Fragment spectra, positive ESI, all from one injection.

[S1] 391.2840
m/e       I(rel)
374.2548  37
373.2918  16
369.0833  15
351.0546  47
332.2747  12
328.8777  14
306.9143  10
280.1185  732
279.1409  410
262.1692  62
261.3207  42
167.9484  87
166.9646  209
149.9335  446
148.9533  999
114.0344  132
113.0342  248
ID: Tentative composition C24H39O4+. This scan alone may not settle the call. Some main peaks are unassigned, so the spectrum may be mixed. tR 14.1 min.

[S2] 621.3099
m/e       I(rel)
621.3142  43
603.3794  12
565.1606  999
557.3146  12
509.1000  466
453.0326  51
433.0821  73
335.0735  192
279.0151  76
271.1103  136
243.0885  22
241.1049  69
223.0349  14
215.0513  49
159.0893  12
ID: The ion is C33H51O7P2+. This scan alone may not settle the call. Some main peaks are unassigned, so the spectrum may be mixed. tR 14.1 min.

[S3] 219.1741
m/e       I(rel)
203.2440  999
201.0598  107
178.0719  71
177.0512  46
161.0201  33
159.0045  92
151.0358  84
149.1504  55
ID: The ion is C15H23O+. This scan alone may not settle the call. Some main peaks are unassigned, so the spectrum may be mixed. tR 14.1 min.

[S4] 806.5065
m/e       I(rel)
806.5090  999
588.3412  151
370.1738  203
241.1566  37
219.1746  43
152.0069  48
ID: Tentatively CC(C)Cc1cc(Cn2c(=O)n(Cc3cc(CC(C)C)c(O)c(C(C)(C)C)c3)c(=O)n(Cc3cc(CC(C)C)c(O)c(C(C)(C)C)c3)c2=O)cc(C(C)(C)C)c1O or a related isomer (C48H69N3O6, [M+Na]+). Likely class: Benzene and substituted derivatives. tR 14.2 min.
Structure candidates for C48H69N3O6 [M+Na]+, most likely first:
  Irganox 3114, CC(C)(C)c1cc(Cn2c(=O)n(Cc3cc(C(C)(C)C)c(O)c(C(C)(C)C)c3)c(=O)n(Cc3cc(C(C)(C)C)c(O)c(C(C)(C)C)c3)c2=O)cc(C(C)(C)C)c1O 0.30
  CC(C)Cc1cc(Cn2c(=O)n(Cc3cc(CC(C)C)c(O)c(C(C)(C)C)c3)c(=O)n(Cc3cc(CC(C)C)c(O)c(C(C)(C)C)c3)c2=O)cc(C(C)(C)C)c1O 0.03
  not listed 0.67

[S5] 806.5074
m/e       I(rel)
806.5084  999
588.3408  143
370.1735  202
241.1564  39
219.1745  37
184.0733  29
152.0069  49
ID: Tentatively CC(C)Cc1cc(Cn2c(=O)n(Cc3cc(CC(C)C)c(O)c(C(C)(C)C)c3)c(=O)n(Cc3cc(CC(C)C)c(O)c(C(C)(C)C)c3)c2=O)cc(C(C)(C)C)c1O or a related isomer (C48H69N3O6, [M+Na]+). Likely class: Benzene and substituted derivatives. tR 14.3 min.
Structure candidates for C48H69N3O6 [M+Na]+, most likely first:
  Irganox 3114, CC(C)(C)c1cc(Cn2c(=O)n(Cc3cc(C(C)(C)C)c(O)c(C(C)(C)C)c3)c(=O)n(Cc3cc(C(C)(C)C)c(O)c(C(C)(C)C)c3)c2=O)cc(C(C)(C)C)c1O 0.30
  CC(C)Cc1cc(Cn2c(=O)n(Cc3cc(CC(C)C)c(O)c(C(C)(C)C)c3)c(=O)n(Cc3cc(CC(C)C)c(O)c(C(C)(C)C)c3)c2=O)cc(C(C)(C)C)c1O 0.03
  not listed 0.67

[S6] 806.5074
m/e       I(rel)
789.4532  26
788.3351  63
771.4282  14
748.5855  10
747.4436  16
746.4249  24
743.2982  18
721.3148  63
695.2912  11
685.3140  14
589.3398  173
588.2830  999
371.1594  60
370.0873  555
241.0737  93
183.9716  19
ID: Likely formula C48H69N3O6 ([M+Na]+, ion C48H69N3NaO6+). Likely class: Benzene and substituted derivatives. This scan alone may not settle the call. tR 14.3 min.
Structure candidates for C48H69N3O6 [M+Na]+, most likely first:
  Irganox 3114, CC(C)(C)c1cc(Cn2c(=O)n(Cc3cc(C(C)(C)C)c(O)c(C(C)(C)C)c3)c(=O)n(Cc3cc(C(C)(C)C)c(O)c(C(C)(C)C)c3)c2=O)cc(C(C)(C)C)c1O 0.30
  not listed 0.70

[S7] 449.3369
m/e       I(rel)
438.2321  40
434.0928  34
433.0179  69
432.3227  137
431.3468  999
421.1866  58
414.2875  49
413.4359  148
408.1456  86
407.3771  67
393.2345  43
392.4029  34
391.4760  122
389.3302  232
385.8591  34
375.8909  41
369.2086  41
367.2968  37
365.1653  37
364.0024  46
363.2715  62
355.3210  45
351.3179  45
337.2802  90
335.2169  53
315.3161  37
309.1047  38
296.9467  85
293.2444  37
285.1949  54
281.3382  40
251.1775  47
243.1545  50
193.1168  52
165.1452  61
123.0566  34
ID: Tentative composition C26H45N2O4+. This scan alone may not settle the call. Some main peaks are unassigned, so the spectrum may be mixed. tR 14.4 min.

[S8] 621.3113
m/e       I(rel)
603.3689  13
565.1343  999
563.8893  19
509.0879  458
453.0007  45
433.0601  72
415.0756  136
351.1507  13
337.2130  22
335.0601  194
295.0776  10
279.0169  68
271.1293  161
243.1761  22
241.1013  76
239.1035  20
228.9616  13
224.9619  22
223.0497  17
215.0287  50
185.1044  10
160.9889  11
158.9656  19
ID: The ion is C33H51O7P2+. This scan alone may not settle the call. Some main peaks are unassigned, so the spectrum may be mixed. tR 14.4 min.

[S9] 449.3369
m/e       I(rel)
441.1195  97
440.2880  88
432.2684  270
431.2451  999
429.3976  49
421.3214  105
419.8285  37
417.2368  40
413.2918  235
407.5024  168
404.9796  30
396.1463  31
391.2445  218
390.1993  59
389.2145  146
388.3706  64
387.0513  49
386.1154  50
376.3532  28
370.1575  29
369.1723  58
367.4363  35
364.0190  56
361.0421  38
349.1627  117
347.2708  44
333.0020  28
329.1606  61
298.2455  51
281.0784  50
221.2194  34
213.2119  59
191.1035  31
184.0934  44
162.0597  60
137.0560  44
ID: Tentative composition C26H45N2O4+. This scan alone may not settle the call. Some main peaks are unassigned, so the spectrum may be mixed. tR 14.5 min.

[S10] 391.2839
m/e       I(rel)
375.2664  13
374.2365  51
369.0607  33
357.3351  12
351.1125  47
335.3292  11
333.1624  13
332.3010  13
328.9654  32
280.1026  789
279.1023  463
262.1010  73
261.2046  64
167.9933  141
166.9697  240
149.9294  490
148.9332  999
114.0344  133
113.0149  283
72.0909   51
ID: Tentative composition C24H39O4+. This scan alone may not settle the call. Some main peaks are unassigned, so the spectrum may be mixed. tR 14.5 min.

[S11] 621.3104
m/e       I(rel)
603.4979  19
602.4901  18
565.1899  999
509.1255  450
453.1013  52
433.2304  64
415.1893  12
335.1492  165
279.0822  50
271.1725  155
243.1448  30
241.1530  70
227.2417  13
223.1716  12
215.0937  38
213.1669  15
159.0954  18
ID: The ion is C33H51O7P2+. This scan alone may not settle the call. Some main peaks are unassigned, so the spectrum may be mixed. tR 14.6 min.

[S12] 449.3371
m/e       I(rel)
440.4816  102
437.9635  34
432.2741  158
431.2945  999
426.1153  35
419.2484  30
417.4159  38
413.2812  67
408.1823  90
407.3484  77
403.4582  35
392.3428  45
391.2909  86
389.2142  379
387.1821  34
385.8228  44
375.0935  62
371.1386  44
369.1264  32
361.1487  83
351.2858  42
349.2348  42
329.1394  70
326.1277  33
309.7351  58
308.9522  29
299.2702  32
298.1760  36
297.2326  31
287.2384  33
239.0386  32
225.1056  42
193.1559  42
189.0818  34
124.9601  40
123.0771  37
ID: Tentative composition C26H45N2O4+. This scan alone may not settle the call. Some main peaks are unassigned, so the spectrum may be mixed. tR 14.7 min.

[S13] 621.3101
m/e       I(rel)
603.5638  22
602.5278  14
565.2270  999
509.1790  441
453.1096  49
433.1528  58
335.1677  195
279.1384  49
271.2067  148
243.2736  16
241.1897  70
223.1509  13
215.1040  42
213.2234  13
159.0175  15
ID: The ion is C33H51O7P2+. This scan alone may not settle the call. Some main peaks are unassigned, so the spectrum may be mixed. tR 14.8 min.

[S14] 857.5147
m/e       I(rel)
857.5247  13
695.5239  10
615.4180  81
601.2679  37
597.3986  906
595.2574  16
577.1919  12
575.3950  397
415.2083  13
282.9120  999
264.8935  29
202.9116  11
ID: Probably PI 34:2, C43H79O13P, as [M+Na]+. This scan alone may not settle the call. tR 15.0 min.

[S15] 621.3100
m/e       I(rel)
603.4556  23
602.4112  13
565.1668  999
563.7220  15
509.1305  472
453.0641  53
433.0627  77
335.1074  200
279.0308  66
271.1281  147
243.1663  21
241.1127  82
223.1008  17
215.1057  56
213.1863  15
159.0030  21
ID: The ion is C33H51O7P2+. This scan alone may not settle the call. Some main peaks are unassigned, so the spectrum may be mixed. tR 15.0 min.

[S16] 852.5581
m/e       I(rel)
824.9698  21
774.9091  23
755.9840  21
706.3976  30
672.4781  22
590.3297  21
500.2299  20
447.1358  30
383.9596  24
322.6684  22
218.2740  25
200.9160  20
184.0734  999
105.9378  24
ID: Tentative composition C43H83NO13P+. Another ion of the same compound would help confirm this. tR 15.0 min.

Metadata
Organism: Homo sapiens
Mass spectrometer: LTQ Velos ETD
Preparation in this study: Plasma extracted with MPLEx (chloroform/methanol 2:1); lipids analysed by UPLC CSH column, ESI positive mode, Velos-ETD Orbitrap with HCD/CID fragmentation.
Material: blood plasma
Clinical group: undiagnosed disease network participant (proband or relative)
Method: LC-MS/MS lipidomics, positive mode
Study: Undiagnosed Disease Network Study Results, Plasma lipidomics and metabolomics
